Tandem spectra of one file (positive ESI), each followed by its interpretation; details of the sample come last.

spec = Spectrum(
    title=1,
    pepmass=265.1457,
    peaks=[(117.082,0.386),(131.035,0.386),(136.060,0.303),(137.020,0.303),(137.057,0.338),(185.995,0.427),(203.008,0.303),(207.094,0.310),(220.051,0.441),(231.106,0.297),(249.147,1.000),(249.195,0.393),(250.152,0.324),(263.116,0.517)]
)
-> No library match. Formula: undetermined. Elutes at 0.9 min.

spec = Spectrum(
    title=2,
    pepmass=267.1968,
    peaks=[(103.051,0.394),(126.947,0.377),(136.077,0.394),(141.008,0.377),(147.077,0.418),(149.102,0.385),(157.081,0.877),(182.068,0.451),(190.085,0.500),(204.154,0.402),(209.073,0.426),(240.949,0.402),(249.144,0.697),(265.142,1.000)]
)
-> Tentative composition C16H27O3+. The call may need more than this one scan. Some main peaks are unassigned, so the spectrum may be mixed. Elutes at 1.2 min.

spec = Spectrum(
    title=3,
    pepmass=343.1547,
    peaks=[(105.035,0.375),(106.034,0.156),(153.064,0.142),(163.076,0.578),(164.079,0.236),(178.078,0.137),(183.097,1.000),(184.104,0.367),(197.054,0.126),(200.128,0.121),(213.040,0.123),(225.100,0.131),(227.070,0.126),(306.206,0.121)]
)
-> Tentative composition C20H23O5+. Some main peaks are unassigned, so the spectrum may be mixed. Elutes at 1.2 min.

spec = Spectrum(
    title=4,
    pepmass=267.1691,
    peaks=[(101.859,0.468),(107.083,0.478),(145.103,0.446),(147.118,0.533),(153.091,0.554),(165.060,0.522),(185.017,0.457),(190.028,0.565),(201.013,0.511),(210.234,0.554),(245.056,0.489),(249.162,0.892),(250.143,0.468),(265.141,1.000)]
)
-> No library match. Formula: undetermined. Precursor loses NH3 to 250.143. Elutes at 1.9 min.

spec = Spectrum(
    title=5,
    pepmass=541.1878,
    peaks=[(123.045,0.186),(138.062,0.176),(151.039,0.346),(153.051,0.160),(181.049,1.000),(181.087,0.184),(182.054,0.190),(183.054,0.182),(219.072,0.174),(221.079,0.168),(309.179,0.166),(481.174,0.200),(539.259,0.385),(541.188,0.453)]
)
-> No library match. Formula: undetermined. Small ions: 123.045 C7H7O2+. Elutes at 3.1 min.

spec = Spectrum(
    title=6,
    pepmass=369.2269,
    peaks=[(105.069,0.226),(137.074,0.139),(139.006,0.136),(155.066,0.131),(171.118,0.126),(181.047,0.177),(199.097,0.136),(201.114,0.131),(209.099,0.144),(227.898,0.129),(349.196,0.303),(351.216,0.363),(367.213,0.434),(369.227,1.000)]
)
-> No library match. Formula: undetermined. Precursor loses H2O to 351.216. Elutes at 3.1 min.

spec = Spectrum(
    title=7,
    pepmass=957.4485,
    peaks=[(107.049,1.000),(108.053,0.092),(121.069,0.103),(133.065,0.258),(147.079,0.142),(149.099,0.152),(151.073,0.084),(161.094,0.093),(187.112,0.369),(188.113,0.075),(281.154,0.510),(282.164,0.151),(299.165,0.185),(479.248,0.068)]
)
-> Tentatively OCC1OC(OC(CCc2ccc(O)cc2)CC(O)CCc2ccc(O)cc2)C(O)C(O)C1O or a related isomer (C25H34O9, [2M+H]+). This ion alone may not settle the call. (p = 0.54). Elutes at 3.5 min.
Assigned peaks: m/z 479.248 C22H39O11+; m/z 299.165 C19H23O3+; m/z 281.154 C19H21O2+; m/z 187.112 C13H15O+; m/z 133.065 C9H9O+; m/z 107.049 C7H7O+

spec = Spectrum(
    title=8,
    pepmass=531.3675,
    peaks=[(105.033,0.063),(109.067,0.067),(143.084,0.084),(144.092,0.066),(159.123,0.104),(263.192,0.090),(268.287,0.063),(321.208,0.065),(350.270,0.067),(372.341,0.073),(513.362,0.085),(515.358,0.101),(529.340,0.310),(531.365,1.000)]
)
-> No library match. Formula: undetermined. Small ions: 159.123 C6H15N4O+. Elutes at 5.8 min.

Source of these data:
Study organism: Homo sapiens
MS platform: maXis
Study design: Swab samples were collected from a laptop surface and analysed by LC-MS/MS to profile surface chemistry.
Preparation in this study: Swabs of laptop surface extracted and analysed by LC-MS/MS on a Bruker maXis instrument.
Setting: laptop surface
Material: laptop surface swab
Study: laptop v3
Accession: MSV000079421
